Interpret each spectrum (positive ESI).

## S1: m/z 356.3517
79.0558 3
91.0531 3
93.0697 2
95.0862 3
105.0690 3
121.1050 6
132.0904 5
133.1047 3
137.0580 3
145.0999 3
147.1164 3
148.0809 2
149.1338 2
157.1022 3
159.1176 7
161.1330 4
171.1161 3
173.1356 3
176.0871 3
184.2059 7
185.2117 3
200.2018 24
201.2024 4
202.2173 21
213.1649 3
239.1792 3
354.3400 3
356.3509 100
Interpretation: Ion formula probably C22H46NO2+. (p = 0.84). Eluted at 2.4 min.
Peak formulas, by exact mass: 91.0531 C7H7+; 93.0697 C7H9+; 95.0862 C7H11+; 105.0690 C8H9+; 147.1164 C11H15+; 149.1338 C11H17+; 161.1330 C12H17+ (loss of C10H29NO2); 184.2059 C12H26N+ (loss of C10H20O2); 200.2018 C12H26NO+ (loss of C10H20O); 202.2173 C12H28NO+ (loss of C10H18O); 356.3509 C22H46NO2+ (precursor)

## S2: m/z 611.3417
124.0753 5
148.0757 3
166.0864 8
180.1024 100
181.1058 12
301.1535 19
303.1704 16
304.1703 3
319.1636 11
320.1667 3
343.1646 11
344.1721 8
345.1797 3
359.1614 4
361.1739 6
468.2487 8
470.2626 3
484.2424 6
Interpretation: Ion formula probably C33H47N4O7+. (p = 0.62). Eluted at 2.4 min.
Peak formulas, by exact mass: 124.0753 C7H10NO+; 166.0864 C9H12NO2+; 180.1024 C10H14NO2+; 301.1535 C17H21N2O3+; 303.1704 C17H23N2O3+; 343.1646 C19H23N2O4+; 344.1721 C16H26NO7+; 468.2487 C26H34N3O5+ (loss of C7H13NO2); 484.2424 C26H34N3O6+ (loss of C7H13NO)
Structure candidates for C33H46N4O7 [M+H]+, most likely first: CCC1C(C=C2NC(Cc3[nH]c(CC4NC(=O)C(C(C)O)=C4C)c(C)c3CCC(=O)O)=C(CCC(=O)O)C2C)NC(=O)C1C (0.06); CC=C1C(O)NC(Cc2[nH]c(C=c3[nH]c(=C(O)C4NC(=O)C(C)C4CC)c(C)c3CCC(=O)O)c(CCC(=O)O)c2C)C1C (0.05); CCC1=C(C)C(Cc2[nH]c(Cc3[nH]c(CC4NC(O)C(C)C4CC)c(C)c3CCC(=O)O)c(CCC(=O)O)c2CO)=NC1=O (0.03); none of these (0.86)

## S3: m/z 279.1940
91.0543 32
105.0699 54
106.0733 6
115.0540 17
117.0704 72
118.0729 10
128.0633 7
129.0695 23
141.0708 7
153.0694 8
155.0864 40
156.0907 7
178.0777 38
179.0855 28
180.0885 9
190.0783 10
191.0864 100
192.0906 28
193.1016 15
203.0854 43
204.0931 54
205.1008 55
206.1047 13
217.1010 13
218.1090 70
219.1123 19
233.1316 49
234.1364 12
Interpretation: Small ions: 117.0704 C9H9+, 105.0699 C8H9+, 91.0543 C7H7+. Possible markers: 91.0543 (benzyl or tropylium). Eluted at 2.5 min.

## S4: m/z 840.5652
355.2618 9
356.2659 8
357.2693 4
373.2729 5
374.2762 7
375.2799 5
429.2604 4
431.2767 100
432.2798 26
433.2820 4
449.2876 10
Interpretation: Ion formula C48H80NaO10+; adduct and structure open. What was isolated is the M+1 isotope of that ion. (p = 0.90). Eluted at 2.7 min.

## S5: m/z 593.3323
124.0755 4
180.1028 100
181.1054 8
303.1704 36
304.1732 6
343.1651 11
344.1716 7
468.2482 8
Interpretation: [M+H]+ of C33H44N4O6; best candidate, uncertain: Urobilinogen, CCC1=C(C)C(Cc2[nH]c(Cc3[nH]c(CC4NC(=O)C(C)=C4CC)c(C)c3CCC(=O)O)c(CCC(=O)O)c2C)NC1=O. (p = 0.69). Eluted at 2.7 min.
Peak formulas, by exact mass: 124.0755 C7H10NO+; 180.1028 C10H14NO2+; 303.1704 C17H23N2O3+; 343.1651 C19H23N2O4+; 468.2482 C26H34N3O5+ (loss of C7H11NO)
Structure candidates for C33H44N4O6 [M+H]+, most likely first: Urobilinogen, CCC1=C(C)C(Cc2[nH]c(Cc3[nH]c(CC4NC(=O)C(C)=C4CC)c(C)c3CCC(=O)O)c(CCC(=O)O)c2C)NC1=O (0.69); CCC1=C(C)C(Cc2[nH]c(Cc3[nH]c(CC4NC(=O)C(CC)=C4C)c(C)c3CCC(=O)O)c(CCC(=O)O)c2C)NC1=O (0.06); none of these (0.25)

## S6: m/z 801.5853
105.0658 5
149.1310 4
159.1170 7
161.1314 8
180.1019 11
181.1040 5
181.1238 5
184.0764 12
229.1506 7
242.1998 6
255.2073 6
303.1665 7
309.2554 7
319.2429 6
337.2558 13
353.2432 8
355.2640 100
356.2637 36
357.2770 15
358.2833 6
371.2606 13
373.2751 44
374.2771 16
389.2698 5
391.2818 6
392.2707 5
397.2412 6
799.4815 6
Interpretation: Ion C48H81O9+, likely [M+H]+ of C48H80O9; structure open. A better scan would help confirm this. (p = 0.71). Eluted at 2.7 min.
Peak formulas, by exact mass: 159.1170 C12H15+; 161.1314 C12H17+; 181.1238 C11H17O2+; 309.2554 C23H33+; 319.2429 C24H31+; 355.2640 C24H35O2+; 357.2770 C24H37O2+; 371.2606 C24H35O3+; 373.2751 C24H37O3+; 389.2698 C24H37O4+; 391.2818 C24H39O4+; 397.2412 C18H37O9+
Structure candidates for C48H80O9 [M+H]+, most likely first: CC(CCC(=O)O)C1CCC(C)C2C(O)CC3CC(OC(=O)CCC(C)C4CCC5C6C(O)CC7CC(O)CCC7(C)C6CC(O)C45C)CCC3(C)C2CC(O)C1 (0.25); none of these (0.75)

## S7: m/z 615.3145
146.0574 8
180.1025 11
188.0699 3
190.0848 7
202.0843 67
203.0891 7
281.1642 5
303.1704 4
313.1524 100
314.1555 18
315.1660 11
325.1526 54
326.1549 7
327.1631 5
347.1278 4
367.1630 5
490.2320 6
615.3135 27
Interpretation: [M+Na]+ of C33H44N4O6, probably Urobilinogen, CCC1=C(C)C(Cc2[nH]c(Cc3[nH]c(CC4NC(=O)C(C)=C4CC)c(C)c3CCC(=O)O)c(CCC(=O)O)c2C)NC1=O. (p = 0.71). Eluted at 2.8 min.
Peak formulas, by exact mass: 180.1025 C10H14NO2+; 190.0848 C9H13NNaO2+; 202.0843 C10H13NNaO2+; 615.3135 C33H44N4NaO6+ (precursor)
Structure candidates for C33H44N4O6 [M+Na]+, most likely first: Urobilinogen, CCC1=C(C)C(Cc2[nH]c(Cc3[nH]c(CC4NC(=O)C(C)=C4CC)c(C)c3CCC(=O)O)c(CCC(=O)O)c2C)NC1=O (0.71); CCC1=C(C)C(Cc2[nH]c(Cc3[nH]c(CC4NC(=O)C(CC)=C4C)c(C)c3CCC(=O)O)c(CCC(=O)O)c2C)NC1=O (0.08); none of these (0.21)

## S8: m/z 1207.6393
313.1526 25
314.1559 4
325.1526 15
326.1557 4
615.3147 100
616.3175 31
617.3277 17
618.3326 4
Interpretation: Ion formula C66H88N8NaO12+; adduct and structure open. Some main peaks are unassigned, so the spectrum may be mixed. Eluted at 2.8 min.

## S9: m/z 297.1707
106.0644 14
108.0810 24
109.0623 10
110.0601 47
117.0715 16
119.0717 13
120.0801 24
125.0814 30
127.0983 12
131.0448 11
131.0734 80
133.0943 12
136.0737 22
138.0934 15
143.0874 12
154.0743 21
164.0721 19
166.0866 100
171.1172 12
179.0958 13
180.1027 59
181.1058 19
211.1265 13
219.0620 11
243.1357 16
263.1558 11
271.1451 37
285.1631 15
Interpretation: Small ions: 108.0810 C7H10N+. Eluted at 2.8 min.

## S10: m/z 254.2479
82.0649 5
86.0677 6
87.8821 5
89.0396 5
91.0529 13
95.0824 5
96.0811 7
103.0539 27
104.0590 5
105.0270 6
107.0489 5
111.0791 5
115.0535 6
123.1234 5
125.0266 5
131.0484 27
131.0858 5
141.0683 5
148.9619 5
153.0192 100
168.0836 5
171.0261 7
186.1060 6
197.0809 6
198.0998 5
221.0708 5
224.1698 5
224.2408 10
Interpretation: Ion formula probably C16H32NO+. This ion alone may not settle the call. Some main peaks are unassigned, so the spectrum may be mixed. Eluted at 2.8 min.

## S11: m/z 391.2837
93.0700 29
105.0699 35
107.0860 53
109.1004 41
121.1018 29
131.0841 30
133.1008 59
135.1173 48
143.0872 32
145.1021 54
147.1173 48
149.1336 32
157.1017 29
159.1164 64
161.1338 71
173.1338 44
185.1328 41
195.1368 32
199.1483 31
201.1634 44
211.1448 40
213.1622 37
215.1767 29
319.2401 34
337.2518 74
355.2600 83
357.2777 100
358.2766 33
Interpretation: Ion formula C24H39O4+; adduct and structure open. Possibly formed in the source. (p = 1.00). Eluted at 2.9 min.
Peak formulas, by exact mass: 93.0700 C7H9+; 105.0699 C8H9+; 107.0860 C8H11+; 109.1004 C8H13+; 121.1018 C9H13+; 133.1008 C10H13+; 135.1173 C10H15+; 145.1021 C11H13+; 147.1173 C11H15+; 149.1336 C11H17+; 157.1017 C12H13+; 159.1164 C12H15+; 161.1338 C12H17+; 173.1338 C13H17+; 185.1328 C14H17+; 195.1368 C12H19O2+ (loss of C12H20O2); 199.1483 C15H19+ (loss of C9H20O4); 201.1634 C15H21+ (loss of C9H18O4); 213.1622 C16H21+ (loss of C8H18O4); 319.2401 C24H31+ (loss of H8O4); 337.2518 C24H33O+ (loss of 3 H2O)

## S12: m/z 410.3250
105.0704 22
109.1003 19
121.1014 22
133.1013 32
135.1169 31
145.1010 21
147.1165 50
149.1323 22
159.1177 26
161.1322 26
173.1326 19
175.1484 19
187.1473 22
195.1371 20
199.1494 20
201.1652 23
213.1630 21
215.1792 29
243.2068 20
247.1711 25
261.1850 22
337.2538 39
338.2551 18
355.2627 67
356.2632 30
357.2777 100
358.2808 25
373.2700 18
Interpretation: Likely Deoxycholic acid, CC(CCC(=O)O)C1CCC2C3CCC4CC(O)CCC4(C)C3CC(O)C12C or a close isomer (C24H40O4, [M+NH4]+). (p = 0.88). Eluted at 2.9 min.
Peak formulas, by exact mass: 105.0704 C8H9+; 109.1003 C8H13+; 121.1014 C9H13+; 133.1013 C10H13+; 135.1169 C10H15+; 145.1010 C11H13+; 147.1165 C11H15+; 149.1323 C11H17+; 159.1177 C12H15+; 161.1322 C12H17+; 173.1326 C13H17+; 175.1484 C13H19+; 187.1473 C14H19+; 195.1371 C12H19O2+; 199.1494 C15H19+; 201.1652 C15H21+; 213.1630 C16H21+ (loss of C8H23NO4); 215.1792 C16H23+ (loss of C8H21NO4); 357.2777 C24H37O2+ (loss of 2 H2O + NH3)
Structure candidates for C24H40O4 [M+NH4]+, most likely first: Deoxycholic acid, CC(CCC(=O)O)C1CCC2C3CCC4CC(O)CCC4(C)C3CC(O)C12C (0.15); Hyodeoxycholic acid, CC(CCC(=O)O)C1CCC2C3CC(O)C4CC(O)CCC4(C)C3CCC12C (0.11); ChenoDeoxyCholic acid, CC(CCC(=O)O)C1CCC2C3C(O)CC4CC(O)CCC4(C)C3CCC12C (0.07); CC1CCC2(C)C(C1)CC(O)C1C3CCC(C(C)CCC(=O)O)C3C(O)CC12 (0.06); CC(CCC(=O)O)C1CCC2C3CCC4CC(O)CCC4(C)C3C(O)CC12C (0.04); none of these (0.57)

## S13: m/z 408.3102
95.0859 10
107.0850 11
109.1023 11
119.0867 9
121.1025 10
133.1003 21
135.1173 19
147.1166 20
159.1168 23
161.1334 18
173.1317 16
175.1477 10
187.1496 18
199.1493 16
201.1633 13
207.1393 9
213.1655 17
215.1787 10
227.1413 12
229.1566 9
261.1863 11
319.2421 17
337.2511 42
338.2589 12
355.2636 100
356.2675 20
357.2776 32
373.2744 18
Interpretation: [M+NH4]+ of C24H38O4; a weak lead is 7alpha-hydroxy-3-oxo-5beta-cholan-24-oate, CC(CCC(=O)O)C1CCC2C3C(O)CC4CC(=O)CCC4(C)C3CCC12C or something close to it. (p = 0.66). Eluted at 2.9 min.
Peak formulas, by exact mass: 95.0859 C7H11+; 107.0850 C8H11+; 109.1023 C8H13+; 119.0867 C9H11+; 121.1025 C9H13+; 133.1003 C10H13+; 135.1173 C10H15+; 147.1166 C11H15+; 159.1168 C12H15+; 161.1334 C12H17+; 173.1317 C13H17+; 175.1477 C13H19+; 187.1496 C14H19+; 199.1493 C15H19+; 201.1633 C15H21+; 207.1393 C13H19O2+; 213.1655 C16H21+ (loss of C8H21NO4); 215.1787 C16H23+ (loss of C8H19NO4); 261.1863 C17H25O2+ (loss of C7H17NO2); 319.2421 C24H31+ (loss of H11NO4); 337.2511 C24H33O+ (loss of H9NO3); 355.2636 C24H35O2+ (loss of 2 H2O + NH3); 373.2744 C24H37O3+ (loss of H2O + NH3)
Structure candidates for C24H38O4 [M+NH4]+, most likely first: 7alpha-hydroxy-3-oxo-5beta-cholan-24-oate, CC(CCC(=O)O)C1CCC2C3C(O)CC4CC(=O)CCC4(C)C3CCC12C (0.40); 12alpha-hydroxy-3-oxo-5beta-cholan-24-oate, CC(CCC(=O)O)C1CCC2C3CCC4CC(=O)CCC4(C)C3CC(O)C12C (0.24); 3beta-Hydroxy-11-oxo-5beta-cholan-24-oic Acid, CC(CCC(=O)O)C1CCC2C3CCC4CC(O)CCC4(C)C3C(=O)CC12C (0.06); CC(CCC(=O)O)C1CCC2C3CC(=O)C4CC(O)CCC4(C)C3CCC12C (0.05); none of these (0.25)

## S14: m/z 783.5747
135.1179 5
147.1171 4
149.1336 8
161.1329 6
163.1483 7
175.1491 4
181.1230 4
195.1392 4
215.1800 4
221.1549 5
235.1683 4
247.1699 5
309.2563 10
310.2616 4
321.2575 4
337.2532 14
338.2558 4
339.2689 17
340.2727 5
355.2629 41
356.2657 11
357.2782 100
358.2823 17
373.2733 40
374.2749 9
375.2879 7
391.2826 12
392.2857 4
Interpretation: [M+H]+ of C48H78O8; a weak lead is CC(CCC(=O)O)C1CCC2C3C(O)CC4CC(OC(=O)CCC(C)C5CCC6C7C(O)CC8CC(O)CCC8(C)C7CC(O)C56C)CCC4(C)C3CCC12C or something close to it. (p = 0.51). Eluted at 2.9 min.
Peak formulas, by exact mass: 135.1179 C10H15+; 149.1336 C11H17+; 161.1329 C12H17+; 163.1483 C12H19+; 181.1230 C11H17O2+; 221.1549 C14H21O2+; 247.1699 C16H23O2+; 309.2563 C23H33+; 337.2532 C24H33O+; 339.2689 C24H35O+; 355.2629 C24H35O2+; 357.2782 C24H37O2+; 373.2733 C24H37O3+; 375.2879 C24H39O3+; 391.2826 C24H39O4+
Structure candidates for C48H78O8 [M+H]+, most likely first: CC(CCC(=O)O)C1CCC2C3C(O)CC4CC(OC(=O)CCC(C)C5CCC6C7C(O)CC8CC(O)CCC8(C)C7CC(O)C56C)CCC4(C)C3CCC12C (0.38); CC(CCC(=O)OC1CCC2(C)C(C1)CC(O)C1C2CC(O)C2(C)C(C(C)CCC(=O)O)CCC12)C1CCC2C3CCC4CC(O)CCC4(C)C3CC(O)C12C (0.10); CC(CCC(=O)OC1CCC2(C)C(C1)CC(O)C1C2CC(O)C2(C)C(C(C)CCC(=O)O)CCC12)C1CCC2C3C(O)CC4CC(O)CCC4(C)C3CCC12C (0.07); none of these (0.45)

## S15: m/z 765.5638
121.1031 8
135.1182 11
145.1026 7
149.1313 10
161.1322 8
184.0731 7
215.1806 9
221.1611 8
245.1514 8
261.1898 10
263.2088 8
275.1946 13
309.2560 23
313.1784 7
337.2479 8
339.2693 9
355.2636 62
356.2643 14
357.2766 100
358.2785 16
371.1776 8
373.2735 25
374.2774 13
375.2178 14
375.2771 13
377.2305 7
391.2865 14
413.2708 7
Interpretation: Ion formula probably C48H77O7+. (p = 0.54). Eluted at 3.0 min.
Peak formulas, by exact mass: 135.1182 C10H15+; 145.1026 C11H13+; 149.1313 C11H17+; 161.1322 C12H17+; 215.1806 C16H23+; 309.2560 C23H33+; 313.1784 C20H25O3+; 339.2693 C24H35O+; 355.2636 C24H35O2+; 357.2766 C24H37O2+; 371.1776 C29H23+; 373.2735 C24H37O3+; 375.2178 C22H31O5+; 375.2771 C20H39O6+; 377.2305 C22H33O5+; 391.2865 C24H39O4+; 413.2708 C26H37O4+

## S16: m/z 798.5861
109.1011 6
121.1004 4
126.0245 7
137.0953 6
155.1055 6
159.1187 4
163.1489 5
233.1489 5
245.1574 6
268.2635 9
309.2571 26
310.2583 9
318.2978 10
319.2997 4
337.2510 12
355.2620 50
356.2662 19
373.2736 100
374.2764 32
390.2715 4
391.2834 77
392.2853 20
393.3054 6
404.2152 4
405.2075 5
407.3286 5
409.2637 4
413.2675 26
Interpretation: Ion formula probably C48H80NO8+. This ion alone may not settle the call. (p = 0.85). Eluted at 3.0 min.
Peak formulas, by exact mass: 109.1011 C8H13+; 121.1004 C9H13+; 137.0953 C9H13O+; 155.1055 C9H15O2+; 163.1489 C12H19+; 268.2635 C17H34NO+; 309.2571 C23H33+; 337.2510 C24H33O+; 355.2620 C24H35O2+; 373.2736 C24H37O3+; 391.2834 C24H39O4+; 405.2075 C26H29O4+; 407.3286 C29H43O+; 413.2675 C26H37O4+

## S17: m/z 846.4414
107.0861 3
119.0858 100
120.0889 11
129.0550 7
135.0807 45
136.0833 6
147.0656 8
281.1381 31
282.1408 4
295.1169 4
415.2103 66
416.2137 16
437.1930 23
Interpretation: Ion formula probably C48H64NO12+. This ion alone may not settle the call. (p = 0.72). Eluted at 3.1 min.
Peak formulas, by exact mass: 119.0858 C9H11+; 129.0550 C6H9O3+; 135.0807 C9H11O+; 147.0656 C6H11O4+; 281.1381 C15H21O5+; 415.2103 C24H31O6+

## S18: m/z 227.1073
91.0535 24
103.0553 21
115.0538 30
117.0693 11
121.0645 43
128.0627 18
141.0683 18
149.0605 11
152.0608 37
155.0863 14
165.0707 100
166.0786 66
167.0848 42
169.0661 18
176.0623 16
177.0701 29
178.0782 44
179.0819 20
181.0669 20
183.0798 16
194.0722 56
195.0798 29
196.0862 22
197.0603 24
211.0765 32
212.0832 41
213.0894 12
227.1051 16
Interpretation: [M+H]+ of C15H14O2; best candidate, uncertain: Pinosylvin methyl ether, COc1cc(O)cc(C=Cc2ccccc2)c1. (p = 0.62). Eluted at 3.1 min.
Peak formulas, by exact mass: 91.0535 C7H7+ (loss of C8H8O2); 103.0553 C8H7+ (loss of C7H8O2); 115.0538 C9H7+ (loss of C6H8O2); 117.0693 C9H9+ (loss of C6H6O2); 121.0645 C8H9O+ (loss of C7H6O); 149.0605 C9H9O2+ (loss of C6H6); 155.0863 C12H11+ (loss of C3H4O2); 165.0707 C13H9+ (loss of C2H6O2); 167.0848 C13H11+ (loss of C2H4O2); 169.0661 C12H9O+ (loss of C3H6O); 177.0701 C14H9+ (loss of CH6O2); 183.0798 C13H11O+ (loss of C2H4O); 195.0798 C14H11O+ (loss of CH4O); 197.0603 C13H9O2+ (loss of C2H6); 211.0765 C14H11O2+ (loss of CH4); 227.1051 C15H15O2+ (precursor)
Structure candidates for C15H14O2 [M+H]+, most likely first: Pinosylvin methyl ether, COc1cc(O)cc(C=Cc2ccccc2)c1 (0.62); 5-methoxy-2-[(E)-2-phenylethenyl]phenol, COc1ccc(C=Cc2ccccc2)c(O)c1 (0.06); none of these (0.32)

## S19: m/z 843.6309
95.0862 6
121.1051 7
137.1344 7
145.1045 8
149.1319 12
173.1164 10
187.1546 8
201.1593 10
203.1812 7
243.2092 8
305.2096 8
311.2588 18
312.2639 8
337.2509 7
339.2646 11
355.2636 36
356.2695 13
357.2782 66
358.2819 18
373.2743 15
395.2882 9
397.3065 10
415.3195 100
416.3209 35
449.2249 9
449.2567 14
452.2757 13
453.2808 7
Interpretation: Small ions: 95.0862 C7H11+. Eluted at 3.1 min.

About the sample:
Organism or sample type: Mus musculus
Mass spectrometer: impact
This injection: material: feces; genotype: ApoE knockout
Project: ApoE-Knockout Mice Hypoxia Antibiotics
